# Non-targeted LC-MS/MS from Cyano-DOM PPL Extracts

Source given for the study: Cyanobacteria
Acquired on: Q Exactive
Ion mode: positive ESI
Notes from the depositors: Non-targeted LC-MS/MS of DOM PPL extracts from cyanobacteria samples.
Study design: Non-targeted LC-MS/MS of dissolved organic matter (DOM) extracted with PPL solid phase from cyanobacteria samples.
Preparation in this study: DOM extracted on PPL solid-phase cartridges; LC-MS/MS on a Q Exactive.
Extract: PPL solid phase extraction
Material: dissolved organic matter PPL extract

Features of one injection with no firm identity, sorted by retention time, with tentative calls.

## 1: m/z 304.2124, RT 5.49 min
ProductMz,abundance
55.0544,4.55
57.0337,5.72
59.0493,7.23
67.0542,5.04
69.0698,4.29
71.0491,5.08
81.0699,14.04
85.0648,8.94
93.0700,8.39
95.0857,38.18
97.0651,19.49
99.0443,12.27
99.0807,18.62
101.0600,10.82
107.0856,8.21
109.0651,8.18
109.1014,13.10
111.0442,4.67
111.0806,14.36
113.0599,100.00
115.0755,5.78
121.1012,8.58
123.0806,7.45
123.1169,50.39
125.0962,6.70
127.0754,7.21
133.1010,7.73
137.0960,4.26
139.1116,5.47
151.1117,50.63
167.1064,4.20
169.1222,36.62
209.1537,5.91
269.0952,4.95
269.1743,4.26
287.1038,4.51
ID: C15H30NO5+; most likely C15H26O5 as [M+NH4]+. No structure assigned. Estimated probability 0.81.
Peaks: m/z 269.1743 C15H25O4+ | m/z 209.1537 C13H21O2+ | m/z 169.1222 C10H17O2+ | m/z 167.1064 C10H15O2+ | m/z 151.1117 C10H15O+ | m/z 139.1116 C9H15O+ | m/z 137.0960 C9H13O+ | m/z 133.1010 C10H13+ | m/z 127.0754 C7H11O2+ | m/z 125.0962 C8H13O+ | m/z 123.1169 C9H15+ | m/z 123.0806 C8H11O+ | m/z 121.1012 C9H13+ | m/z 115.0755 C6H11O2+ | m/z 113.0599 C6H9O2+ | m/z 111.0806 C7H11O+ | m/z 111.0442 C6H7O2+ | m/z 109.1014 C8H13+ | m/z 109.0651 C7H9O+ | m/z 107.0856 C8H11+ | m/z 101.0600 C5H9O2+ | m/z 99.0807 C6H11O+ | m/z 99.0443 C5H7O2+ | m/z 97.0651 C6H9O+ | m/z 95.0857 C7H11+ | m/z 93.0700 C7H9+ | m/z 85.0648 C5H9O+ | m/z 81.0699 C6H9+ | m/z 71.0491 C4H7O+ | m/z 69.0698 C5H9+ | m/z 67.0542 C5H7+ | m/z 59.0493 C3H7O+ | m/z 57.0337 C3H5O+ | m/z 55.0544 C4H7+

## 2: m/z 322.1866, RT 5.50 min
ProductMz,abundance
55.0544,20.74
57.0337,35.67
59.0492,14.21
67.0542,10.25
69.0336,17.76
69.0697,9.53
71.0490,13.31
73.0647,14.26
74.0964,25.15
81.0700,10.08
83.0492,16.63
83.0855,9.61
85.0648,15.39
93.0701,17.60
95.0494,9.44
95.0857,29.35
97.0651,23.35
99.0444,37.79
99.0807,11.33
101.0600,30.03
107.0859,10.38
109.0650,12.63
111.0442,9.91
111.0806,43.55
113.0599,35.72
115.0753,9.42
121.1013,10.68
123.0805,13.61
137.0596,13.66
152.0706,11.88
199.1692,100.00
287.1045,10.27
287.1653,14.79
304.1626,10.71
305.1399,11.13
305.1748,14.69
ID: Best ion formula, uncertain: C14H28NO7+. Estimated probability 0.88.
Peaks: m/z 199.1692 C12H23O2+ | m/z 152.0706 C8H10NO2+ | m/z 137.0596 C8H9O2+ | m/z 123.0805 C8H11O+ | m/z 121.1013 C9H13+ | m/z 115.0753 C6H11O2+ | m/z 113.0599 C6H9O2+ | m/z 111.0806 C7H11O+ | m/z 111.0442 C6H7O2+ | m/z 109.0650 C7H9O+ | m/z 107.0859 C8H11+ | m/z 101.0600 C5H9O2+ | m/z 99.0807 C6H11O+ | m/z 99.0444 C5H7O2+ | m/z 97.0651 C6H9O+ | m/z 95.0857 C7H11+ | m/z 95.0494 C6H7O+ | m/z 93.0701 C7H9+ | m/z 85.0648 C5H9O+ | m/z 83.0855 C6H11+ | m/z 83.0492 C5H7O+ | m/z 81.0700 C6H9+ | m/z 73.0647 C4H9O+ | m/z 71.0490 C4H7O+ | m/z 69.0697 C5H9+ | m/z 69.0336 C4H5O+ | m/z 67.0542 C5H7+ | m/z 59.0492 C3H7O+ | m/z 57.0337 C3H5O+ | m/z 55.0544 C4H7+

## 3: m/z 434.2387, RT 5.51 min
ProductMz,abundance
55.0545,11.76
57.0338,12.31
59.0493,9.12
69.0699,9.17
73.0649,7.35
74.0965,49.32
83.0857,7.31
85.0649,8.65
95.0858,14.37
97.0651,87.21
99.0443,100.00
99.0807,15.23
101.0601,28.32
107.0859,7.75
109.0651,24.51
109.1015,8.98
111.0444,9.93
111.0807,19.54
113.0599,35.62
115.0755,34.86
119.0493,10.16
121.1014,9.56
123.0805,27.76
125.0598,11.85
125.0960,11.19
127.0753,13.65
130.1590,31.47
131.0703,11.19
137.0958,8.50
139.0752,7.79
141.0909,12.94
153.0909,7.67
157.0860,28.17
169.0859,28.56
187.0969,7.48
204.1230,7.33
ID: Best ion formula, uncertain: C20H36NO9+. Estimated probability 0.62.
Peaks: m/z 204.1230 C9H18NO4+ | m/z 187.0969 C9H15O4+ | m/z 169.0859 C9H13O3+ | m/z 157.0860 C8H13O3+ | m/z 153.0909 C9H13O2+ | m/z 141.0909 C8H13O2+ | m/z 139.0752 C8H11O2+ | m/z 137.0958 C9H13O+ | m/z 131.0703 C6H11O3+ | m/z 127.0753 C7H11O2+ | m/z 125.0960 C8H13O+ | m/z 125.0598 C7H9O2+ | m/z 123.0805 C8H11O+ | m/z 121.1014 C9H13+ | m/z 119.0493 C8H7O+ | m/z 115.0755 C6H11O2+ | m/z 113.0599 C6H9O2+ | m/z 111.0807 C7H11O+ | m/z 111.0444 C6H7O2+ | m/z 109.1015 C8H13+ | m/z 109.0651 C7H9O+ | m/z 107.0859 C8H11+ | m/z 101.0601 C5H9O2+ | m/z 99.0807 C6H11O+ | m/z 99.0443 C5H7O2+ | m/z 97.0651 C6H9O+ | m/z 95.0858 C7H11+ | m/z 85.0649 C5H9O+ | m/z 83.0857 C6H11+ | m/z 73.0649 C4H9O+ | m/z 69.0699 C5H9+ | m/z 59.0493 C3H7O+ | m/z 57.0338 C3H5O+ | m/z 55.0545 C4H7+

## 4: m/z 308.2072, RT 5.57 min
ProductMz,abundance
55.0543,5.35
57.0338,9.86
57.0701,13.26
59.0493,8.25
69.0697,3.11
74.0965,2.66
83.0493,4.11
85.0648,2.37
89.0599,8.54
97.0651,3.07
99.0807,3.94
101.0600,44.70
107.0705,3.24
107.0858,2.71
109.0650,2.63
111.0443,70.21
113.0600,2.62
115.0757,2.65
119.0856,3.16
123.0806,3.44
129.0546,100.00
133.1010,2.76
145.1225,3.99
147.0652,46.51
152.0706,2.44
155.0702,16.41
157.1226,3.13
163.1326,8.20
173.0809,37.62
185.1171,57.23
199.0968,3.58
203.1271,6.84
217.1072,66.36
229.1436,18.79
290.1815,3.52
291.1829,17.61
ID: Tentatively 1-O-butyl 6-O-[2-(2-hydroxyethoxy)ethyl] hexanedioate, CCCCOC(=O)CCCCC(=O)OCCOCCO or a related isomer (C14H26O6, [M+NH4]+). Class: Fatty Acyls. Estimated probability 0.50.
Peaks: m/z 229.1436 C12H21O4+ | m/z 203.1271 C10H19O4+ | m/z 163.1326 C8H19O3+ | m/z 155.0702 C8H11O3+ | m/z 147.0652 C6H11O4+ | m/z 129.0546 C6H9O3+ | m/z 111.0443 C6H7O2+ | m/z 101.0600 C5H9O2+ | m/z 89.0599 C4H9O2+ | m/z 83.0493 C5H7O+ | m/z 59.0493 C3H7O+ | m/z 57.0701 C4H9+ | m/z 57.0338 C3H5O+ | m/z 55.0543 C4H7+
Chance of each structure for C14H26O6 [M+NH4]+: 0.16 1-O-butyl 6-O-[2-(2-hydroxyethoxy)ethyl] hexanedioate, CCCCOC(=O)CCCCC(=O)OCCOCCO | 0.84 none of these

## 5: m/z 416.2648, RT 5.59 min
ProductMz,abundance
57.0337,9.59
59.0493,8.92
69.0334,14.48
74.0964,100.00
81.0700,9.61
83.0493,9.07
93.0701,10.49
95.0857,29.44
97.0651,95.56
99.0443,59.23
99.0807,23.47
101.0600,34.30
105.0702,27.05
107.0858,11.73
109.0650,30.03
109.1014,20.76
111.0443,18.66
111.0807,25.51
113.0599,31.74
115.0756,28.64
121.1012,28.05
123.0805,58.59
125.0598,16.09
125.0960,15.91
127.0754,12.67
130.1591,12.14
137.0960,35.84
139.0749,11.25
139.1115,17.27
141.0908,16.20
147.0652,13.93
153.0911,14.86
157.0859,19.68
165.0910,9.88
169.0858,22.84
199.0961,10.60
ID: Best ion formula, uncertain: C21H38NO7+. Estimated probability 0.82.
Peaks: m/z 199.0961 C10H15O4+ | m/z 169.0858 C9H13O3+ | m/z 165.0910 C10H13O2+ | m/z 157.0859 C8H13O3+ | m/z 153.0911 C9H13O2+ | m/z 147.0652 C6H11O4+ | m/z 141.0908 C8H13O2+ | m/z 139.1115 C9H15O+ | m/z 139.0749 C8H11O2+ | m/z 137.0960 C9H13O+ | m/z 127.0754 C7H11O2+ | m/z 125.0960 C8H13O+ | m/z 125.0598 C7H9O2+ | m/z 123.0805 C8H11O+ | m/z 121.1012 C9H13+ | m/z 115.0756 C6H11O2+ | m/z 113.0599 C6H9O2+ | m/z 111.0807 C7H11O+ | m/z 111.0443 C6H7O2+ | m/z 109.1014 C8H13+ | m/z 109.0650 C7H9O+ | m/z 107.0858 C8H11+ | m/z 105.0702 C8H9+ | m/z 101.0600 C5H9O2+ | m/z 99.0807 C6H11O+ | m/z 99.0443 C5H7O2+ | m/z 97.0651 C6H9O+ | m/z 95.0857 C7H11+ | m/z 93.0701 C7H9+ | m/z 83.0493 C5H7O+ | m/z 81.0700 C6H9+ | m/z 69.0334 C4H5O+ | m/z 59.0493 C3H7O+ | m/z 57.0337 C3H5O+

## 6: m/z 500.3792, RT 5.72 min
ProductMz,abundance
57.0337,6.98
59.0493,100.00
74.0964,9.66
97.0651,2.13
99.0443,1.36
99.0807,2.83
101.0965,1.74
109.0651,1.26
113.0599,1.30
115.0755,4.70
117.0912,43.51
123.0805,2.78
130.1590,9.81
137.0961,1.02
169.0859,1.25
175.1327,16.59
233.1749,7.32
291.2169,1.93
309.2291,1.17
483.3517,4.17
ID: Likely PPG (8), CC(O)COC(C)COC(C)COC(C)COC(C)COC(C)COC(C)COC(C)CO (C24H50O9, [M+NH4]+). Class: Organooxygen compounds. Estimated probability 0.71.
Peaks: m/z 483.3517 C24H51O9+ | m/z 233.1749 C12H25O4+ | m/z 175.1327 C9H19O3+ | m/z 117.0912 C6H13O2+ | m/z 115.0755 C6H11O2+ | m/z 59.0493 C3H7O+ | m/z 57.0337 C3H5O+
Chance of each structure for C24H50O9 [M+NH4]+: 0.71 PPG (8), CC(O)COC(C)COC(C)COC(C)COC(C)COC(C)COC(C)COC(C)CO | 0.06 CC(O)COC(C)COC(C)COC(C)COCC(C)OCC(C)OCC(C)OCC(C)O | 0.23 none of these

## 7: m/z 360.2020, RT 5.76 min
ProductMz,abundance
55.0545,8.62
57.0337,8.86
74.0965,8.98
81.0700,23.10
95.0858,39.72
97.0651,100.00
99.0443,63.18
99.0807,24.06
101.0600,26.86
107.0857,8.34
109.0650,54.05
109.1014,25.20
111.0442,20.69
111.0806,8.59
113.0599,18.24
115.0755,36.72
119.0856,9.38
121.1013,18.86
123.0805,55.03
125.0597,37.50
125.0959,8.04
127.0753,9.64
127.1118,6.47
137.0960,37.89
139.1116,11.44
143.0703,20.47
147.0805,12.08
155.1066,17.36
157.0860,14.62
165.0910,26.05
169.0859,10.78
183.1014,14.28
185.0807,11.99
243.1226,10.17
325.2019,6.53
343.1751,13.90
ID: C17H30NO7+; most likely C17H26O7 as [M+NH4]+. No structure assigned. Estimated probability 0.79.
Peaks: m/z 343.1751 C17H27O7+ | m/z 243.1226 C12H19O5+ | m/z 185.0807 C9H13O4+ | m/z 183.1014 C10H15O3+ | m/z 169.0859 C9H13O3+ | m/z 165.0910 C10H13O2+ | m/z 157.0860 C8H13O3+ | m/z 155.1066 C9H15O2+ | m/z 147.0805 C10H11O+ | m/z 143.0703 C7H11O3+ | m/z 139.1116 C9H15O+ | m/z 137.0960 C9H13O+ | m/z 127.1118 C8H15O+ | m/z 127.0753 C7H11O2+ | m/z 125.0959 C8H13O+ | m/z 125.0597 C7H9O2+ | m/z 123.0805 C8H11O+ | m/z 121.1013 C9H13+ | m/z 119.0856 C9H11+ | m/z 115.0755 C6H11O2+ | m/z 113.0599 C6H9O2+ | m/z 111.0806 C7H11O+ | m/z 111.0442 C6H7O2+ | m/z 109.1014 C8H13+ | m/z 109.0650 C7H9O+ | m/z 107.0857 C8H11+ | m/z 101.0600 C5H9O2+ | m/z 99.0807 C6H11O+ | m/z 99.0443 C5H7O2+ | m/z 97.0651 C6H9O+ | m/z 95.0858 C7H11+ | m/z 81.0700 C6H9+ | m/z 57.0337 C3H5O+ | m/z 55.0545 C4H7+

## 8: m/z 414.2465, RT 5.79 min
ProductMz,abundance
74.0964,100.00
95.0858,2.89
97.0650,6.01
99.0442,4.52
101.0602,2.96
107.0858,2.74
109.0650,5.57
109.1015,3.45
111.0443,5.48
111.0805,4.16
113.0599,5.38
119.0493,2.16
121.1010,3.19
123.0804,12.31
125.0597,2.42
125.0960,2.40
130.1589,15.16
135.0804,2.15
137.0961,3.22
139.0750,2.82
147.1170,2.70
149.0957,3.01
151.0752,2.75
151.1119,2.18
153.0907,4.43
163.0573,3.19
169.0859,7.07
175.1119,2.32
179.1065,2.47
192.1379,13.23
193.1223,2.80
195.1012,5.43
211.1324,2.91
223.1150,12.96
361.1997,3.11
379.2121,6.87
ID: Candidate ion formulas, none certain: C25H36NO2S+ 0.29. Low-mass fragments fit 130.1589 C8H20N+, 74.0964 C4H12N+.

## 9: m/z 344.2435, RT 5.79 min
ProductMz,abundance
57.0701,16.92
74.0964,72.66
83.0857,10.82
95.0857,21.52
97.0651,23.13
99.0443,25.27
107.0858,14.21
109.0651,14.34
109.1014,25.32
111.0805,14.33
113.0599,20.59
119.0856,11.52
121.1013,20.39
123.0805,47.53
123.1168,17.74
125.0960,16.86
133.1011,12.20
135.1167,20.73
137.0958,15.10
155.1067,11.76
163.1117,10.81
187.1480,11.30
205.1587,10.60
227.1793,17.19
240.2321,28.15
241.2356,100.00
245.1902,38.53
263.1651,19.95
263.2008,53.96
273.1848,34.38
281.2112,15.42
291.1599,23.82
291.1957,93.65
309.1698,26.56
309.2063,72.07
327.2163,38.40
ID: Composition C18H34NO5+; not identified further. Estimated probability 1.00.
Peaks: m/z 327.2163 C18H31O5+ | m/z 309.2063 C18H29O4+ | m/z 291.1957 C18H27O3+ | m/z 281.2112 C17H29O3+ | m/z 273.1848 C18H25O2+ | m/z 263.2008 C17H27O2+ | m/z 263.1651 C16H23O3+ | m/z 245.1902 C17H25O+ | m/z 240.2321 C15H30NO+ | m/z 227.1793 C17H23+ | m/z 187.1480 C14H19+ | m/z 163.1117 C11H15O+ | m/z 155.1067 C9H15O2+ | m/z 137.0958 C9H13O+ | m/z 135.1167 C10H15+ | m/z 133.1011 C10H13+ | m/z 125.0960 C8H13O+ | m/z 123.1168 C9H15+ | m/z 123.0805 C8H11O+ | m/z 121.1013 C9H13+ | m/z 119.0856 C9H11+ | m/z 113.0599 C6H9O2+ | m/z 111.0805 C7H11O+ | m/z 109.1014 C8H13+ | m/z 109.0651 C7H9O+ | m/z 107.0858 C8H11+ | m/z 99.0443 C5H7O2+ | m/z 97.0651 C6H9O+ | m/z 95.0857 C7H11+ | m/z 83.0857 C6H11+ | m/z 57.0701 C4H9+

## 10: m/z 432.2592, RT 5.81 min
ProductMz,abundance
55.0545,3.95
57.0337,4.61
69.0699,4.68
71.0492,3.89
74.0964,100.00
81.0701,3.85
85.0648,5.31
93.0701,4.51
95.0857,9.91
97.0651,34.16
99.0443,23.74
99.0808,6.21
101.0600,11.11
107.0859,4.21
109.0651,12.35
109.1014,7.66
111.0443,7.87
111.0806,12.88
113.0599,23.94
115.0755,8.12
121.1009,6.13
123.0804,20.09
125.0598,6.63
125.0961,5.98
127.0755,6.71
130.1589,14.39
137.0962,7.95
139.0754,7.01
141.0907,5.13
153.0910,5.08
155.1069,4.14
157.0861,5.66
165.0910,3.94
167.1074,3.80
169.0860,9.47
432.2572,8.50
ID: Best ion formula, uncertain: C21H38NO8+. Estimated probability 0.89.
Peaks: m/z 432.2572 C21H38NO8+ precursor | m/z 169.0860 C9H13O3+ | m/z 157.0861 C8H13O3+ | m/z 155.1069 C9H15O2+ | m/z 153.0910 C9H13O2+ | m/z 141.0907 C8H13O2+ | m/z 139.0754 C8H11O2+ | m/z 137.0962 C9H13O+ | m/z 127.0755 C7H11O2+ | m/z 125.0961 C8H13O+ | m/z 125.0598 C7H9O2+ | m/z 123.0804 C8H11O+ | m/z 121.1009 C9H13+ | m/z 115.0755 C6H11O2+ | m/z 113.0599 C6H9O2+ | m/z 111.0806 C7H11O+ | m/z 111.0443 C6H7O2+ | m/z 109.1014 C8H13+ | m/z 109.0651 C7H9O+ | m/z 107.0859 C8H11+ | m/z 101.0600 C5H9O2+ | m/z 99.0808 C6H11O+ | m/z 99.0443 C5H7O2+ | m/z 97.0651 C6H9O+ | m/z 95.0857 C7H11+ | m/z 93.0701 C7H9+ | m/z 85.0648 C5H9O+ | m/z 69.0699 C5H9+ | m/z 57.0337 C3H5O+

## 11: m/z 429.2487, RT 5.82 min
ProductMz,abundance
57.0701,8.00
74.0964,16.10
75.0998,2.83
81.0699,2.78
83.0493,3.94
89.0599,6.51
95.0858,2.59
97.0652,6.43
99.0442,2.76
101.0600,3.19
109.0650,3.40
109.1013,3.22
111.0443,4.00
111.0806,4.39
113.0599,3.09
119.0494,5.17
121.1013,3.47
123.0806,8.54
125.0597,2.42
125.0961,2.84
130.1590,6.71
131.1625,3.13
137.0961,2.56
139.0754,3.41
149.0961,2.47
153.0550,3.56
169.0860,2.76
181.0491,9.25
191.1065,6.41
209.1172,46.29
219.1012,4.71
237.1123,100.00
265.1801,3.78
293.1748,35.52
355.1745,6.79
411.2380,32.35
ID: C22H37O8+; most likely C22H36O8 as [M+H]+. No structure assigned. Estimated probability 0.88.
Peaks: m/z 411.2380 C22H35O7+ | m/z 355.1745 C18H27O7+ | m/z 293.1748 C17H25O4+ | m/z 237.1123 C13H17O4+ | m/z 219.1012 C13H15O3+ | m/z 209.1172 C12H17O3+ | m/z 191.1065 C12H15O2+ | m/z 181.0491 C9H9O4+ | m/z 123.0806 C8H11O+ | m/z 119.0494 C8H7O+ | m/z 111.0806 C7H11O+ | m/z 97.0652 C6H9O+ | m/z 89.0599 C4H9O2+ | m/z 57.0701 C4H9+

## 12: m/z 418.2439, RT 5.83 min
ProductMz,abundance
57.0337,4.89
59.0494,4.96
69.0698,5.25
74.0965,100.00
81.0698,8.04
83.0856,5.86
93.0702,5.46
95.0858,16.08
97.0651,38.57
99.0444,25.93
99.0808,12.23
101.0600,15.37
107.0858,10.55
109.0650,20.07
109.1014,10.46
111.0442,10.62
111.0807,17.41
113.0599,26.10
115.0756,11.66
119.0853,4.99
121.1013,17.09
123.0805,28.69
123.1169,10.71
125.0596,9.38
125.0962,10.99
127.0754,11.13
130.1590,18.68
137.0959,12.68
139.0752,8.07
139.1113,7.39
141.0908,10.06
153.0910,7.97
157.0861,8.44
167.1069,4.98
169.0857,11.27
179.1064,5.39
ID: Best ion formula, uncertain: C20H36NO8+. Estimated probability 0.80.
Peaks: m/z 179.1064 C11H15O2+ | m/z 169.0857 C9H13O3+ | m/z 167.1069 C10H15O2+ | m/z 157.0861 C8H13O3+ | m/z 153.0910 C9H13O2+ | m/z 141.0908 C8H13O2+ | m/z 139.1113 C9H15O+ | m/z 139.0752 C8H11O2+ | m/z 137.0959 C9H13O+ | m/z 127.0754 C7H11O2+ | m/z 125.0962 C8H13O+ | m/z 125.0596 C7H9O2+ | m/z 123.1169 C9H15+ | m/z 123.0805 C8H11O+ | m/z 121.1013 C9H13+ | m/z 119.0853 C9H11+ | m/z 115.0756 C6H11O2+ | m/z 113.0599 C6H9O2+ | m/z 111.0807 C7H11O+ | m/z 111.0442 C6H7O2+ | m/z 109.1014 C8H13+ | m/z 109.0650 C7H9O+ | m/z 107.0858 C8H11+ | m/z 101.0600 C5H9O2+ | m/z 99.0808 C6H11O+ | m/z 99.0444 C5H7O2+ | m/z 97.0651 C6H9O+ | m/z 95.0858 C7H11+ | m/z 93.0702 C7H9+ | m/z 83.0856 C6H11+ | m/z 81.0698 C6H9+ | m/z 69.0698 C5H9+ | m/z 59.0494 C3H7O+ | m/z 57.0337 C3H5O+

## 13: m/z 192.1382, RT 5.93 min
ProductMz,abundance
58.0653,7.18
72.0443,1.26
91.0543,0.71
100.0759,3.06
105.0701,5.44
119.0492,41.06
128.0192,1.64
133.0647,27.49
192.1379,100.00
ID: Likely DEET, CCN(CC)C(=O)c1cccc(C)c1 (C12H17NO, [M+H]+). Class: Benzene and substituted derivatives. Estimated probability 0.85.
Peaks: m/z 192.1379 C12H18NO+ precursor | m/z 133.0647 C9H9O+ | m/z 119.0492 C8H7O+ | m/z 105.0701 C8H9+ | m/z 100.0759 C5H10NO+ | m/z 58.0653 C3H8N+
Chance of each structure for C12H17NO [M+H]+: 0.85 DEET, CCN(CC)C(=O)c1cccc(C)c1 | 0.03 N,N-diethyl-4-methylbenzamide, CCN(CC)C(=O)c1ccc(C)cc1 | 0.12 none of these

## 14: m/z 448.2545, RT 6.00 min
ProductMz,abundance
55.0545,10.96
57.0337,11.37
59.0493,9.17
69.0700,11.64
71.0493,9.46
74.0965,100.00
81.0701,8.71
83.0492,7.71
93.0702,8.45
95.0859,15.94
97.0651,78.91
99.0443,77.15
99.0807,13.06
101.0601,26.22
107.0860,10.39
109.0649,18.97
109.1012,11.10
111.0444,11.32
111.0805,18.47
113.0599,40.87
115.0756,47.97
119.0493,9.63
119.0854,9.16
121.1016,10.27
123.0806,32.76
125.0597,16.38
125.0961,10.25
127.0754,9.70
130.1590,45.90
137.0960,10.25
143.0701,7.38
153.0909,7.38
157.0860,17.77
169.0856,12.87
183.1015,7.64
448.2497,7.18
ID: Best ion formula, uncertain: C21H38NO9+. This ion alone may not settle the call. Estimated probability 0.73.
Peaks: m/z 448.2497 C21H38NO9+ precursor | m/z 183.1015 C10H15O3+ | m/z 169.0856 C9H13O3+ | m/z 157.0860 C8H13O3+ | m/z 153.0909 C9H13O2+ | m/z 143.0701 C7H11O3+ | m/z 137.0960 C9H13O+ | m/z 130.1590 C8H20N+ | m/z 127.0754 C7H11O2+ | m/z 125.0961 C8H13O+ | m/z 125.0597 C7H9O2+ | m/z 123.0806 C8H11O+ | m/z 121.1016 C9H13+ | m/z 119.0854 C9H11+ | m/z 119.0493 C8H7O+ | m/z 115.0756 C6H11O2+ | m/z 113.0599 C6H9O2+ | m/z 111.0805 C7H11O+ | m/z 111.0444 C6H7O2+ | m/z 109.1012 C8H13+ | m/z 109.0649 C7H9O+ | m/z 107.0860 C8H11+ | m/z 101.0601 C5H9O2+ | m/z 99.0807 C6H11O+ | m/z 99.0443 C5H7O2+ | m/z 97.0651 C6H9O+ | m/z 95.0859 C7H11+ | m/z 93.0702 C7H9+ | m/z 83.0492 C5H7O+ | m/z 81.0701 C6H9+ | m/z 74.0965 C4H12N+ | m/z 71.0493 C4H7O+ | m/z 69.0700 C5H9+ | m/z 59.0493 C3H7O+ | m/z 57.0337 C3H5O+ | m/z 55.0545 C4H7+

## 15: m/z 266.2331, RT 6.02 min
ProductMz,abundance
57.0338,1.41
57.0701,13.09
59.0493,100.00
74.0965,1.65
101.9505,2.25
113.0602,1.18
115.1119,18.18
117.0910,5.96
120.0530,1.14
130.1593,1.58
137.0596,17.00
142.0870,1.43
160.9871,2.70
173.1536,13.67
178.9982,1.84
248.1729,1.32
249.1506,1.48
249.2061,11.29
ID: Tentatively Tri(propylene glycol) butyl ether, CCCCOCC(C)OCC(C)OCC(C)O or a related isomer (C13H28O4, [M+NH4]+). Class: Organooxygen compounds. Estimated probability 0.55.
Peaks: m/z 249.2061 C13H29O4+ | m/z 173.1536 C10H21O2+ | m/z 117.0910 C6H13O2+ | m/z 115.1119 C7H15O+ | m/z 59.0493 C3H7O+ | m/z 57.0701 C4H9+
Chance of each structure for C13H28O4 [M+NH4]+: 0.37 Tri(propylene glycol) butyl ether, CCCCOCC(C)OCC(C)OCC(C)O | 0.14 3-[3-(3-butoxypropoxy)propoxy]propan-1-ol, CCCCOCCCOCCCOCCCO | 0.49 none of these
